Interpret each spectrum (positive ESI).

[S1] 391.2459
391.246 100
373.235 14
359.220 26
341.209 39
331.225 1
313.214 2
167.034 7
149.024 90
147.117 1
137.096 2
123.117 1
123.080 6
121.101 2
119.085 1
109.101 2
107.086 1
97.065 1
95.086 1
Likely formula C21H36O5 ([M+Na]+, ion C21H36NaO5+). RT = 9.9 min.
Fragment ions: m/z 149.024 C8H5O3+; m/z 167.034 C8H7O4+; m/z 359.220 C20H32NaO4+ (CH4O lost); m/z 373.235 C21H34NaO4+ (H2O lost); m/z 391.246 C21H36NaO5+ precursor

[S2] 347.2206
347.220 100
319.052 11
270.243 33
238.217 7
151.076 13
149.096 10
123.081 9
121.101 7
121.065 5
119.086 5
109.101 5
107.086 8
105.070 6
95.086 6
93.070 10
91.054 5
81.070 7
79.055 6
Fragments with one fitting formula: 151.076 C9H11O2+, 149.096 C10H13O+, 121.065 C8H9O+, 119.086 C9H11+, 109.101 C8H13+, 107.086 C8H11+, 105.070 C8H9+, 95.086 C7H11+, 93.070 C7H9+, 91.054 C7H7+, 81.070 C6H9+, 79.055 C6H7+. No formula scored well. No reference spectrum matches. RT = 10.0 min

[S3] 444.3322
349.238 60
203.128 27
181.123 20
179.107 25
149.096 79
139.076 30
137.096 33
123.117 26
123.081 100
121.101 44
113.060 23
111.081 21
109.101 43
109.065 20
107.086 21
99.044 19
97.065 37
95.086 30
Likely formula C24H42O6 ([M+NH4]+, ion C24H46NO6+). RT = 9.3 min.
Fragment ions: m/z 95.086 C7H11+; m/z 97.065 C6H9O+; m/z 99.044 C5H7O2+; m/z 107.086 C8H11+; m/z 109.065 C7H9O+; m/z 109.101 C8H13+; m/z 111.081 C7H11O+; m/z 113.060 C6H9O2+; m/z 123.117 C9H15+; m/z 139.076 C8H11O2+; m/z 149.096 C10H13O+; m/z 179.107 C11H15O2+; m/z 181.123 C11H17O2+; m/z 203.128 C10H19O4+; m/z 349.238 C21H33O4+ (C3H13NO2 lost)

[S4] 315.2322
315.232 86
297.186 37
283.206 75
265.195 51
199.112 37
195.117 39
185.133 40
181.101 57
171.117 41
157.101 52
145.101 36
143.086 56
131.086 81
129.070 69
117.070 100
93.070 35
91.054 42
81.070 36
Tentatively the lipid FA 20:5;O methyl ester (C21H32O3, [M+H-H2O]+). RT = 9.9 min.
Fragment ions: m/z 81.070 C6H9+; m/z 91.054 C7H7+; m/z 93.070 C7H9+; m/z 117.070 C9H9+; m/z 129.070 C10H9+; m/z 131.086 C10H11+; m/z 143.086 C11H11+; m/z 145.101 C11H13+; m/z 157.101 C12H13+; m/z 171.117 C13H15+; m/z 185.133 C14H17+; m/z 199.112 C14H15O+; m/z 265.195 C20H25+ (CH6O2 lost); m/z 283.206 C20H27O+ (CH4O lost); m/z 315.232 C21H31O2+ precursor

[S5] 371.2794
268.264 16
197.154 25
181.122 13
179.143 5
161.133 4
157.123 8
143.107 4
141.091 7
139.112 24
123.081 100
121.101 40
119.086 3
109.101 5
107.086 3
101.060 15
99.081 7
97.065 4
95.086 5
Tentative composition C21H39O5+. RT = 9.5 min.
Fragment ions: m/z 95.086 C7H11+; m/z 99.081 C6H11O+; m/z 101.060 C5H9O2+; m/z 109.101 C8H13+; m/z 139.112 C9H15O+; m/z 141.091 C8H13O2+; m/z 157.123 C9H17O2+; m/z 179.143 C12H19O+; m/z 181.122 C11H17O2+; m/z 197.154 C12H21O2+

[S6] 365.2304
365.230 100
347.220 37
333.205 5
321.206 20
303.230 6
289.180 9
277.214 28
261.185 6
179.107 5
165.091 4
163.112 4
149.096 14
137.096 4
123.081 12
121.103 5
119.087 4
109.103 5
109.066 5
Tentative composition C19H34NaO5+. RT = 9.5 min.
Fragment ions: m/z 149.096 C10H13O+; m/z 163.112 C11H15O+; m/z 165.091 C10H13O2+; m/z 179.107 C11H15O2+; m/z 261.185 C17H25O2+; m/z 277.214 C16H30NaO2+ (C3H4O3 lost); m/z 303.230 C18H32NaO2+ (CH2O3 lost); m/z 347.220 C19H32NaO4+ (H2O lost); m/z 365.230 C19H34NaO5+ precursor
Candidates for C19H34O5 [M+Na]+, with the chance of each: CCC1OC(=O)CC(O)C(C)C(O)C(C)CCC(=O)C(C)CC1C (17%); CC1CCCC(O)CCCOC(=O)CC(O)C(C)(C)C(=O)C(C)C1 (8%); CC1CCCOC(=O)CC(O)C(C)C(=O)C(C)C(O)C(C)CCC1 (3%); something else (72%)

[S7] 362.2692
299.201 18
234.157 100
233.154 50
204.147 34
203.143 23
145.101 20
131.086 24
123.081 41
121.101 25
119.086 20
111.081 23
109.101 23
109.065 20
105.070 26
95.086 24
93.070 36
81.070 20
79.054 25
Composition C22H36NO3+; not identified further. RT = 10.2 min.
Fragment ions: m/z 79.054 C6H7+; m/z 81.070 C6H9+; m/z 93.070 C7H9+; m/z 95.086 C7H11+; m/z 105.070 C8H9+; m/z 109.065 C7H9O+; m/z 109.101 C8H13+; m/z 111.081 C7H11O+; m/z 119.086 C9H11+; m/z 131.086 C10H11+; m/z 145.101 C11H13+; m/z 203.143 C14H19O+; m/z 233.154 C15H21O2+; m/z 299.201 C20H27O2+ (C2H9NO lost)

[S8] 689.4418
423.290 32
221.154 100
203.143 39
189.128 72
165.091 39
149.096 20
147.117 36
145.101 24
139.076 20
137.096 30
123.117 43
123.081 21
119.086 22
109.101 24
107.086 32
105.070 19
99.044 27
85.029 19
Formula candidates: C43H61O7+, score 0.81. If right, neutral C43H60O7, [M+H]+. If C43H61O7+: main product ions: 423.290 C28H39O3+, 221.154 C14H21O2+, 203.143 C14H19O+, 189.128 C13H17O+, 165.091 C10H13O2+, 149.096 C10H13O+, 147.117 C11H15+, 145.101 C11H13+, 139.076 C8H11O2+, 123.117 C9H15+, 119.086 C9H11+, 109.101 C8H13+, 107.086 C8H11+, 105.070 C8H9+, 99.044 C5H7O2+, 85.029 C4H5O2+. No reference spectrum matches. RT = 9.3 min

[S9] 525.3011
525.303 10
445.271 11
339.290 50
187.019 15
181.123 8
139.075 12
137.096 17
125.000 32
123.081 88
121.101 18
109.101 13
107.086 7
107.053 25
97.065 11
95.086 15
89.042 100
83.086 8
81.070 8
Fragments with one fitting formula: 139.075 C8H11O2+, 109.101 C8H13+, 107.086 C8H11+, 97.065 C6H9O+, 95.086 C7H11+, 83.086 C6H11+, 81.070 C6H9+. No formula scored well. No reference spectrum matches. RT = 10.2 min

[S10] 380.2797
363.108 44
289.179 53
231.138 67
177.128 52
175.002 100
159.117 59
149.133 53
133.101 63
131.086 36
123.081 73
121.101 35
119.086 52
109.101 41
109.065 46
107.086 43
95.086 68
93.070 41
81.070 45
Likely formula C22H34O4 ([M+NH4]+, ion C22H38NO4+). RT = 9.5 min.
Fragment ions: m/z 81.070 C6H9+; m/z 93.070 C7H9+; m/z 95.086 C7H11+; m/z 107.086 C8H11+; m/z 109.065 C7H9O+; m/z 109.101 C8H13+; m/z 119.086 C9H11+; m/z 131.086 C10H11+; m/z 149.133 C11H17+; m/z 177.128 C12H17O+

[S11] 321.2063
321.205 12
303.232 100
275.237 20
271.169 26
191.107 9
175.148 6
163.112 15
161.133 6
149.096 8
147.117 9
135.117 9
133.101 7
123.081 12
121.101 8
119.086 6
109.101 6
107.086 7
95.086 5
Composition C19H29O4+; not identified further. This ion alone may not settle the call. Much of the strong signal is not assigned to this ion. RT = 9.5 min

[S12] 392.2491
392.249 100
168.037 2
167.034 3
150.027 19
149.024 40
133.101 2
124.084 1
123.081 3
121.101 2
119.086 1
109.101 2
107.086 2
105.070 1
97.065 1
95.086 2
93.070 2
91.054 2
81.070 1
Fragments with one fitting formula: 95.086 C7H11+. No formula scored well. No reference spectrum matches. RT = 9.6 min

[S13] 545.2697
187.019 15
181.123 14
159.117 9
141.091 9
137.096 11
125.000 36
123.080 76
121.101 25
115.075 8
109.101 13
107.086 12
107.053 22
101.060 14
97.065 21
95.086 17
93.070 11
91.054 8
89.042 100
Fragments with one fitting formula: 141.091 C8H13O2+, 115.075 C6H11O2+, 109.101 C8H13+, 107.086 C8H11+, 101.060 C5H9O2+, 97.065 C6H9O+, 95.086 C7H11+, 93.070 C7H9+, 91.054 C7H7+. Formula candidates: C27H46O7PS+, score 0.10. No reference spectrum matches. RT = 9.6 min

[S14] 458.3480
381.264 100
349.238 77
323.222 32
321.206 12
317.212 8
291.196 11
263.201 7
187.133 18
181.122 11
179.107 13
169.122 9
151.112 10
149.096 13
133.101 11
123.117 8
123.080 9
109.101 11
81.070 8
Fragments with one fitting formula: 169.122 C10H17O2+, 151.112 C10H15O+, 149.096 C10H13O+, 123.117 C9H15+, 109.101 C8H13+, 81.070 C6H9+. Formula candidates: C25H48NO6+, score 0.15. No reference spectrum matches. RT = 10.2 min

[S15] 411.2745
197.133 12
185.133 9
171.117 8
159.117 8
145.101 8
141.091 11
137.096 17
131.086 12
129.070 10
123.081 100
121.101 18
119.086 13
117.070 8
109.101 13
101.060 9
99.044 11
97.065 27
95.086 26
Tentative composition C23H39O6+. RT = 10.0 min.
Fragment ions: m/z 95.086 C7H11+; m/z 97.065 C6H9O+; m/z 99.044 C5H7O2+; m/z 101.060 C5H9O2+; m/z 109.101 C8H13+; m/z 117.070 C9H9+; m/z 119.086 C9H11+; m/z 129.070 C10H9+; m/z 131.086 C10H11+; m/z 141.091 C8H13O2+; m/z 145.101 C11H13+; m/z 171.117 C13H15+; m/z 185.133 C14H17+; m/z 197.133 C15H17+

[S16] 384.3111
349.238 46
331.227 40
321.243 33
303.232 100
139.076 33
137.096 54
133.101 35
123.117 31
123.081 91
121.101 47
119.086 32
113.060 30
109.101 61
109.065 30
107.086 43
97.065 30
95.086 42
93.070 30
Tentative composition C22H42NO4+. RT = 9.3 min.
Fragment ions: m/z 93.070 C7H9+; m/z 95.086 C7H11+; m/z 97.065 C6H9O+; m/z 107.086 C8H11+; m/z 109.065 C7H9O+; m/z 109.101 C8H13+; m/z 113.060 C6H9O2+; m/z 119.086 C9H11+; m/z 123.117 C9H15+; m/z 139.076 C8H11O2+; m/z 303.232 C20H31O2+ (C2H11NO2 lost); m/z 321.243 C20H33O3+ (C2H9NO lost)

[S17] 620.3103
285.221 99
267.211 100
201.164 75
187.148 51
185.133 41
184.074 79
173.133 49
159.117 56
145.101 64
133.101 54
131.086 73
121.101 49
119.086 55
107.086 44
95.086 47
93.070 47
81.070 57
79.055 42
Fragments with one fitting formula: 173.133 C13H17+, 145.101 C11H13+, 131.086 C10H11+, 119.086 C9H11+, 107.086 C8H11+, 95.086 C7H11+, 93.070 C7H9+, 81.070 C6H9+, 79.055 C6H7+. No formula scored well. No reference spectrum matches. RT = 10.2 min

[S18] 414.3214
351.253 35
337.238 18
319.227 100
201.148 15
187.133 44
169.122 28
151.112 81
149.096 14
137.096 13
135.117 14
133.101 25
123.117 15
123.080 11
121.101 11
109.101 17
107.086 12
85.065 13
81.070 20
Tentative composition C23H44NO5+. RT = 9.8 min.
Fragment ions: m/z 81.070 C6H9+; m/z 85.065 C5H9O+; m/z 107.086 C8H11+; m/z 109.101 C8H13+; m/z 123.117 C9H15+; m/z 135.117 C10H15+; m/z 149.096 C10H13O+; m/z 151.112 C10H15O+; m/z 169.122 C10H17O2+; m/z 187.133 C10H19O3+; m/z 201.148 C11H21O3+; m/z 319.227 C20H31O3+ (C3H13NO2 lost); m/z 337.238 C20H33O4+ (C3H11NO lost); m/z 351.253 C21H35O4+ (C2H9NO lost)

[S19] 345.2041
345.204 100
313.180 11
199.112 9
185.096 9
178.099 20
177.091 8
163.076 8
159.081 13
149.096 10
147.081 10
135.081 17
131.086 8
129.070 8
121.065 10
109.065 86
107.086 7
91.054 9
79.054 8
Tentative composition C19H30NaO4+. This ion alone may not settle the call. RT = 10.2 min.
Fragment ions: m/z 79.054 C6H7+; m/z 91.054 C7H7+; m/z 107.086 C8H11+; m/z 109.065 C7H9O+; m/z 121.065 C8H9O+; m/z 129.070 C10H9+; m/z 131.086 C10H11+; m/z 135.081 C9H11O+; m/z 147.081 C10H11O+; m/z 149.096 C10H13O+; m/z 159.081 C11H11O+; m/z 163.076 C10H11O2+; m/z 177.091 C11H13O2+; m/z 178.099 C11H14O2+•; m/z 185.096 C13H13O+; m/z 345.204 C19H30NaO4+ precursor

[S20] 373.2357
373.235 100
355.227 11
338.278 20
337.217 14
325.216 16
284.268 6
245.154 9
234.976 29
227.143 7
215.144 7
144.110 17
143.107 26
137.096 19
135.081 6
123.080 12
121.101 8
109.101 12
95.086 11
Fragments with one fitting formula: 143.107 C8H15O2+, 135.081 C9H11O+, 109.101 C8H13+, 95.086 C7H11+. No formula scored well. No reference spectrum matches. RT = 10.3 min

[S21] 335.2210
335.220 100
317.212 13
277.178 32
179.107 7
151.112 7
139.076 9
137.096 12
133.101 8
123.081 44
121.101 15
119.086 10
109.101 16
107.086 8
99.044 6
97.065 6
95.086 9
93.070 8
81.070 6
Precursor loses H2O to 317.212. Fragments with one fitting formula: 151.112 C10H15O+, 139.076 C8H11O2+, 119.086 C9H11+, 109.101 C8H13+, 107.086 C8H11+, 99.044 C5H7O2+, 97.065 C6H9O+, 95.086 C7H11+, 93.070 C7H9+, 81.070 C6H9+. No formula scored well. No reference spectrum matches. RT = 9.4 min

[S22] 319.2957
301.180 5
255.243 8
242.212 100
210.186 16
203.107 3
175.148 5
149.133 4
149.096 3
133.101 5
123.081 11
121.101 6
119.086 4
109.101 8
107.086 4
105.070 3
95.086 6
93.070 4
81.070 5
Fragments with one fitting formula: 109.101 C8H13+, 95.086 C7H11+. Formula candidates: C17H39N2O3+, score 0.14. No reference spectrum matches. RT = 9.2 min

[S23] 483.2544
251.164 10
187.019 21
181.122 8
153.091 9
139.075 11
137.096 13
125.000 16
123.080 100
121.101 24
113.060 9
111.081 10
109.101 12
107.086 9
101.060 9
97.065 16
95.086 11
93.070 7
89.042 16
Fragments with one fitting formula: 153.091 C9H13O2+, 113.060 C6H9O2+, 111.081 C7H11O+, 109.101 C8H13+, 107.086 C8H11+, 101.060 C5H9O2+, 97.065 C6H9O+, 95.086 C7H11+, 93.070 C7H9+. No formula scored well. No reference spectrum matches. RT = 9.4 min

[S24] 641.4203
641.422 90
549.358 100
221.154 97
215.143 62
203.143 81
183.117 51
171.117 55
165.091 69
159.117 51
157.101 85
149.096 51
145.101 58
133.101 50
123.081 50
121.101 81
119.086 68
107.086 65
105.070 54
Composition C42H57O5+; not identified further. RT = 10.2 min.
Fragment ions: m/z 105.070 C8H9+; m/z 107.086 C8H11+; m/z 119.086 C9H11+; m/z 145.101 C11H13+; m/z 149.096 C10H13O+; m/z 157.101 C12H13+; m/z 165.091 C10H13O2+; m/z 171.117 C13H15+; m/z 183.117 C14H15+; m/z 203.143 C14H19O+; m/z 215.143 C15H19O+; m/z 221.154 C14H21O2+; m/z 549.358 C35H49O5+ (C7H8 lost); m/z 641.422 C42H57O5+ precursor
Candidates for C42H58O6 [M+H-H2O]+, with the chance of each: Fucoxanthin, CC(=O)OC1CC(C)(C)C(=C=CC(C)=CC=CC(C)=CC=CC=C(C)C=CC=C(C)C(=O)CC23OC2(C)CC(O)CC3(C)C)C(C)(O)C1 (23%); something else (77%)

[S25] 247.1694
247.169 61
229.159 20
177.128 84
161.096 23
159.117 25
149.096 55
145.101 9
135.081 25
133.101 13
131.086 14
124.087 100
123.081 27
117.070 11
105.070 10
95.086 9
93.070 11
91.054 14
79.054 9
Composition C16H23O2+; not identified further. RT = 9.5 min.
Fragment ions: m/z 79.054 C6H7+; m/z 91.054 C7H7+; m/z 93.070 C7H9+; m/z 95.086 C7H11+; m/z 105.070 C8H9+; m/z 117.070 C9H9+; m/z 131.086 C10H11+; m/z 135.081 C9H11O+; m/z 145.101 C11H13+; m/z 149.096 C10H13O+ (C6H10O lost); m/z 161.096 C11H13O+ (C5H10O lost); m/z 177.128 C12H17O+ (C4H6O lost); m/z 229.159 C16H21O+ (H2O lost); m/z 247.169 C16H23O2+ precursor

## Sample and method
Species: Pseudo-nitzschia cuspidata
Mass spectrometer: Q Exactive
Treatment: jasmonic acid
Method: Q Exactive
Title: 220420 PcuspJA EnvMetabOrbi
